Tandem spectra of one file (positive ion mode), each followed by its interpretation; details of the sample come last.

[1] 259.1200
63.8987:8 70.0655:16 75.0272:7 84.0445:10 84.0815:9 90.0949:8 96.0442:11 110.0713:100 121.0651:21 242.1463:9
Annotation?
Ranked ion formulas (unconfirmed): C13H15N4O2+, score 0.23. Low-mass fragments fit 121.0651 C8H9O+, 110.0713 C5H8N3+, 96.0442 C5H6NO+, 84.0815 C5H10N+, 84.0445 C4H6NO+, 70.0655 C4H8N+. RT 0.6 min.

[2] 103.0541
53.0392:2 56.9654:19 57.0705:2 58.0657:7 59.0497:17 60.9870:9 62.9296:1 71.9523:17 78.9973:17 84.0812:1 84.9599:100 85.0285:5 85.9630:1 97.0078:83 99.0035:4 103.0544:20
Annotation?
Ion formula probably C8H7+. May be an in-source fragment. Much of the strong signal is not assigned to this ion. RT 1.0 min.

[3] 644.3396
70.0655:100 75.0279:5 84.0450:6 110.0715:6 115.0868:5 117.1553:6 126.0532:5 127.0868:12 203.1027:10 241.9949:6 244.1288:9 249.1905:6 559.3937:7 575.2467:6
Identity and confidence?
C29H47N7NaO8+; most likely C29H47N7O8 as [M+Na]+. No structure assigned. This ion alone may not settle the call. RT 2.5 min.
Fragment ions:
70.0655 C4H8N+
84.0450 C4H6NO+
110.0715 C5H8N3+
115.0868 C5H11N2O+
127.0868 C6H11N2O+

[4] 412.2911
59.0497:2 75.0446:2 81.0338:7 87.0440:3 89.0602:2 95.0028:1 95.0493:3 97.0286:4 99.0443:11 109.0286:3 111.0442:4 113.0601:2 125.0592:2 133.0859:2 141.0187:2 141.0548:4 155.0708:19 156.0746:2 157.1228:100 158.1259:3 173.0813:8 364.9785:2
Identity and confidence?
Ion formula probably C19H42NO8+. RT 4.8 min.
Fragment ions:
81.0338 C5H5O+
99.0443 C5H7O2+
155.0708 C8H11O3+
157.1228 C9H17O2+
173.0813 C8H13O4+

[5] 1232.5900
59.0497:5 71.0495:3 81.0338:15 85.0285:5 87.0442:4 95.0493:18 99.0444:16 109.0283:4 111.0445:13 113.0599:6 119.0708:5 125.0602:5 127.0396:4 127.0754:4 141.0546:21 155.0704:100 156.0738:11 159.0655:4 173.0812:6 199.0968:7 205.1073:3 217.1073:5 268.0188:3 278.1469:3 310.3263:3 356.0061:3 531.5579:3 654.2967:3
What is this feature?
Low-mass fragments fit 173.0812 C8H13O4+, 155.0704 C8H11O3+, 141.0546 C7H9O3+, 125.0602 C7H9O2+, 113.0599 C6H9O2+, 111.0445 C6H7O2+, 99.0444 C5H7O2+, 95.0493 C6H7O+, 81.0338 C5H5O+, 59.0497 C3H7O+. RT 5.6 min.

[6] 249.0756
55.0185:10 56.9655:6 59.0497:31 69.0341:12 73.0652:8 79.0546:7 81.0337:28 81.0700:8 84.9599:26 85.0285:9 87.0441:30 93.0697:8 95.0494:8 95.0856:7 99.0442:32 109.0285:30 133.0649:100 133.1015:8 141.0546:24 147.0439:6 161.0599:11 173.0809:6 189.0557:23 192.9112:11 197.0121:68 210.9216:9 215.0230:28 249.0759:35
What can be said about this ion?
Ion formula probably C13H13O5+. RT 5.8 min.
Fragment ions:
55.0185 C3H3O+ (C10H10O4 lost)
59.0497 C3H7O+ (C10H6O4 lost)
69.0341 C4H5O+ (C9H8O4 lost)
79.0546 C6H7+ (C7H6O5 lost)
81.0337 C5H5O+ (C8H8O4 lost)
81.0700 C6H9+ (C7H4O5 lost)
85.0285 C4H5O2+ (C9H8O3 lost)
87.0441 C4H7O2+ (C9H6O3 lost)
93.0697 C7H9+ (C6H4O5 lost)
95.0494 C6H7O+ (C7H6O4 lost)
99.0442 C5H7O2+ (C8H6O3 lost)
109.0285 C6H5O2+ (C7H8O3 lost)
133.0649 C9H9O+ (C4H4O4 lost)
133.1015 C10H13+ (C3O5 lost)
141.0546 C7H9O3+ (C6H4O2 lost)
147.0439 C9H7O2+ (C4H6O3 lost)
161.0599 C10H9O2+ (C3H4O3 lost)
189.0557 C11H9O3+ (C2H4O2 lost)
249.0759 precursor

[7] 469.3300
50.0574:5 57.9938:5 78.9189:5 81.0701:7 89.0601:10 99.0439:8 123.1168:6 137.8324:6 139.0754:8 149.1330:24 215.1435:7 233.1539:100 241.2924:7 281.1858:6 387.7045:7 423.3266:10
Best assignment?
Ion formula probably C30H45O4+. The call may need more than this one scan. RT 6.2 min.
Fragment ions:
81.0701 C6H9+
99.0439 C5H7O2+
123.1168 C9H15+
139.0754 C8H11O2+
149.1330 C11H17+
215.1435 C15H19O+
233.1539 C15H21O2+
423.3266 C29H43O2+ (CH2O2 lost)

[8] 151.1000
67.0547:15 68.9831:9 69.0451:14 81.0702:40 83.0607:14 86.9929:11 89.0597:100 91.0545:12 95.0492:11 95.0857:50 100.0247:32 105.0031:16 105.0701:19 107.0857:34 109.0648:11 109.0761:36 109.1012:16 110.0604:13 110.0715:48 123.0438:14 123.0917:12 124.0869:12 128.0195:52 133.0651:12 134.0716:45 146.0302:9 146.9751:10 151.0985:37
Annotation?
Ion formula C7H11N4+; adduct and structure open. RT 6.5 min.

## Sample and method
Organism: Homo sapiens
Mass spectrometer: Q Exactive
Time: 16:00 h
Extract: 80% methanol
Material: saliva
Dataset: SEED - Saliva Dataset
Tags: saliva, human, SEED
